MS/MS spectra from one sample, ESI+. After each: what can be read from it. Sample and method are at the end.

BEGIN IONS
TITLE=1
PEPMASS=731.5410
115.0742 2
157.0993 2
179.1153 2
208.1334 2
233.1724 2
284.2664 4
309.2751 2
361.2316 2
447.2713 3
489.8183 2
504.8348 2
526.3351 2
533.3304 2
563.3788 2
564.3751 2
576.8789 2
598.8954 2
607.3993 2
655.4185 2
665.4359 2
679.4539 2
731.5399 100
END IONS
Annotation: Ion formula probably C42H76NaO8+. A better scan would help confirm this. RT 12.3 min.

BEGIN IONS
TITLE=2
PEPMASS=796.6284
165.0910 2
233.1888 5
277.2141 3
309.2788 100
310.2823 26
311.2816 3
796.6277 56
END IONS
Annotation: Likely formula C46H82O9 ([M+NH4]+, ion C46H86NO9+). (p = 0.78). RT 12.3 min.
Assigned peaks: 233.1888 C16H25O+; 309.2788 C20H37O2+; 796.6277 C46H86NO9+ precursor
Chance of each structure for C46H82O9 [M+NH4]+: 22% CCCCCCCCC=CCCCCCCCC(=O)OCCOCCOCCOCCOCCOCCOCCOc1ccc(CCCCCCCC)cc1 (in silico); 78% something else

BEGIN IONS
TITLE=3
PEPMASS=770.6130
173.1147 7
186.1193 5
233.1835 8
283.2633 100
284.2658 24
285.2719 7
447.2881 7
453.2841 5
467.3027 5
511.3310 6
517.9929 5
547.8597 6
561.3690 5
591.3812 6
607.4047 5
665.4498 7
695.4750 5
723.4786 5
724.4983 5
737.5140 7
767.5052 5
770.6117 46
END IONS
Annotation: Ion formula probably C44H84NO9+. (p = 0.59). RT 12.2 min.
Assigned peaks: 283.2633 C18H35O2+; 770.6117 C44H84NO9+ precursor

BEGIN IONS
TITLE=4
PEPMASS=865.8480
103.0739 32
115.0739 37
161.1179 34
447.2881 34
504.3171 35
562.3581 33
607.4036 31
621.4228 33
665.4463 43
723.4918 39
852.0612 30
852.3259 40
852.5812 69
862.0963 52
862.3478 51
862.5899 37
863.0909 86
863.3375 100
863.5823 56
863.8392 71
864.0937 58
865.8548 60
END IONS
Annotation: Low-mass fragments fit 161.1179 C8H17O3+. Formula: undetermined. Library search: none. RT 12.4 min.

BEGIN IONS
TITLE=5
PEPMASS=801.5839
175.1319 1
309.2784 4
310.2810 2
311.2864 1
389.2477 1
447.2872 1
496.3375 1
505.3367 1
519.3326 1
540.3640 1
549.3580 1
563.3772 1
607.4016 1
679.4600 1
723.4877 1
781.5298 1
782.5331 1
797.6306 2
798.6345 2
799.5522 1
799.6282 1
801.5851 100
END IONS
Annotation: Ion formula probably C46H82NaO9+. This ion alone may not settle the call. RT 12.3 min.

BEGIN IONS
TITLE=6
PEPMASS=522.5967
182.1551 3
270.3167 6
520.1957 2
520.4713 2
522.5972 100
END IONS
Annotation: Ion formula C36H76N+; adduct and structure open. RT 11.0 min.

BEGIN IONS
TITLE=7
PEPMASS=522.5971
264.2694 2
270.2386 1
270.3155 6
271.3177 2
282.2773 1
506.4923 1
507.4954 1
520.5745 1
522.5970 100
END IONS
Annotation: Ion formula C36H76N+; adduct and structure open. RT 12.1 min.

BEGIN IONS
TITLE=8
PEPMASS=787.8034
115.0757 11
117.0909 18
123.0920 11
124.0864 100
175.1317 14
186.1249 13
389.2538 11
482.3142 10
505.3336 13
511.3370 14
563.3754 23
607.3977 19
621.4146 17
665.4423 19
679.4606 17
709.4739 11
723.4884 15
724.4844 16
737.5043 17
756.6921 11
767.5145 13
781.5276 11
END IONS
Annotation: Low-mass fragments fit 124.0864 C6H10N3+, 123.0920 C7H11N2+, 115.0757 C6H11O2+. Formula: undetermined. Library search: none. RT 11.4 min.

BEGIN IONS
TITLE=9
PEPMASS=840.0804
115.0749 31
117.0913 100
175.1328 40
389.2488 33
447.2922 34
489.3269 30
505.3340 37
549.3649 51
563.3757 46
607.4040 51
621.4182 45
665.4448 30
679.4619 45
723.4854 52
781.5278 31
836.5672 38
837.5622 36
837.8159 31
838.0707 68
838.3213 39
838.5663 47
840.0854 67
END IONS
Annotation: Formula: undetermined. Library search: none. RT 11.4 min.

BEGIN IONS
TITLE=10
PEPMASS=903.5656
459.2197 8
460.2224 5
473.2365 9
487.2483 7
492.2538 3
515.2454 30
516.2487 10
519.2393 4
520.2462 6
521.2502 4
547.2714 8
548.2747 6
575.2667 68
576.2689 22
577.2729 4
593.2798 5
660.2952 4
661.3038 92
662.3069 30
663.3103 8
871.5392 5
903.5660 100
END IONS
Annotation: Ion formula probably C55H75N4O7+. A better scan would help confirm this. (p = 0.72). RT 11.6 min.
Assigned peaks: 459.2197 C30H27N4O+; 460.2224 C27H30N3O4+; 548.2747 C31H38N3O6+; 575.2667 C35H35N4O4+; 660.2952 C41H42NO7+; 661.3038 C39H41N4O6+; 871.5392 C54H71N4O6+ loss of CH4O; 903.5660 C55H75N4O7+ precursor

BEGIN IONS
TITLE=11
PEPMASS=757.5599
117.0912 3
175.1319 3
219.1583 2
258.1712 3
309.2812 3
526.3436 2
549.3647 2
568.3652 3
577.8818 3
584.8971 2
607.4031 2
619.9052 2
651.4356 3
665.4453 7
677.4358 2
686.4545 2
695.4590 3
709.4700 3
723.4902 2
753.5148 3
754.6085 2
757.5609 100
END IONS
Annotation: Ion formula probably C44H78NaO8+. This ion alone may not settle the call. RT 12.5 min.

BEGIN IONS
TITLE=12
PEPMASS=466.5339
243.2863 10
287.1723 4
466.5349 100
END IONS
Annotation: Ion formula probably C32H68N+. A better scan would help confirm this. RT 12.0 min.

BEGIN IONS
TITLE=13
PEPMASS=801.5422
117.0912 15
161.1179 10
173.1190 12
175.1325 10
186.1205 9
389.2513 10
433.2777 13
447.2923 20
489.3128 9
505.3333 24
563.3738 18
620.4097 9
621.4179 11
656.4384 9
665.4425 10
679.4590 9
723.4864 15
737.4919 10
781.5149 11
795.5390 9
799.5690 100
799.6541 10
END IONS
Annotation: Ion formula probably C47H78O8P+. A better scan would help confirm this. RT 11.6 min.

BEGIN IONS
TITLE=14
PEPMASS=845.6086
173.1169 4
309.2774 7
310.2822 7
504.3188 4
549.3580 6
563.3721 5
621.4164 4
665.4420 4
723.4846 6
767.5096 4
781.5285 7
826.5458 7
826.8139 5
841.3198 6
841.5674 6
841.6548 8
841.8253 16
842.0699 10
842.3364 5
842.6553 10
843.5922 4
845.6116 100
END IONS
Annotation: Ion formula probably C48H86NaO10+. This ion alone may not settle the call. RT 12.2 min.

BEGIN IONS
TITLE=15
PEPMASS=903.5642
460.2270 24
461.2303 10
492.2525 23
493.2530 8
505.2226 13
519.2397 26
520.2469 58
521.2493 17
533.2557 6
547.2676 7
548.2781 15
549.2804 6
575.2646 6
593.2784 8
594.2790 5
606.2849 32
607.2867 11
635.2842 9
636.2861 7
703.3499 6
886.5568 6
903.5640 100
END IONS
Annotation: Ion formula probably C55H75N4O7+. A better scan would help confirm this. (p = 0.73). RT 10.8 min.
Assigned peaks: 460.2270 C32H30NO2+; 492.2525 C33H34NO3+; 575.2646 C35H35N4O4+; 593.2784 C35H37N4O5+; 606.2849 C38H40NO6+; 635.2842 C37H39N4O6+; 636.2861 C38H40N2O7+•; 703.3499 C42H47N4O6+; 886.5568 C55H74N4O6+•; 903.5640 C55H75N4O7+ precursor

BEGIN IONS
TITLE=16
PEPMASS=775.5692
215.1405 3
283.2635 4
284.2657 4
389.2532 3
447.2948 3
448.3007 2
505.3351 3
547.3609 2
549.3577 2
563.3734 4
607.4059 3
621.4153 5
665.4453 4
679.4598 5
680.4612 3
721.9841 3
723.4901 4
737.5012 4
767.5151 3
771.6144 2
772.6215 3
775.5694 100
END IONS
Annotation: Ion formula probably C44H80NaO9+. This ion alone may not settle the call. RT 12.2 min.

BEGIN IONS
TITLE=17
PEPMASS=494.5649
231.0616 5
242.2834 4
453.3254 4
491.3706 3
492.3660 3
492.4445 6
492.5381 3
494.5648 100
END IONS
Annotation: Ion formula probably C34H72N+. A better scan would help confirm this. RT 11.4 min.

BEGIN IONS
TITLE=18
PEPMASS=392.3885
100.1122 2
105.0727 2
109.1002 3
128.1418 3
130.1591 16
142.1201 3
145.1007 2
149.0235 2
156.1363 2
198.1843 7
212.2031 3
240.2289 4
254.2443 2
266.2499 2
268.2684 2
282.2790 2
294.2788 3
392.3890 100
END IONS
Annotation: Ion formula probably C26H50NO+. A better scan would help confirm this. (p = 0.78). RT 10.8 min.
Assigned peaks: 100.1122 C6H14N+; 109.1002 C8H13+; 130.1591 C8H20N+; 145.1007 C11H13+; 198.1843 C12H24NO+; 282.2790 C18H36NO+; 294.2788 C19H36NO+ loss of C7H14; 392.3890 C26H50NO+ precursor
Chance of each structure for C26H49NO [M+H]+: 30% N-octyloctadeca-9,12-dienamide, CCCCCC=CCC=CCCCCCCCC(=O)NCCCCCCCC; 6% N,N-dibutyloctadeca-9,12-dienamide, CCCCCC=CCC=CCCCCCCCC(=O)N(CCCC)CCCC; 64% something else

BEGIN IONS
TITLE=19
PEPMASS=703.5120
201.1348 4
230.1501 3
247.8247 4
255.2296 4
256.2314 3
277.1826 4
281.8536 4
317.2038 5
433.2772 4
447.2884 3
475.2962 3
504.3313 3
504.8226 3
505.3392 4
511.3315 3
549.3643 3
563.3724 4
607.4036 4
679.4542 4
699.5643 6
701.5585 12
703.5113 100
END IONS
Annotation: Formula: undetermined. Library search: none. RT 11.6 min.

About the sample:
Organism or sample type: Cyanobacteria
Mass spectrometer: maXis
Dataset: Cyanobacteria Plate 32 33 34
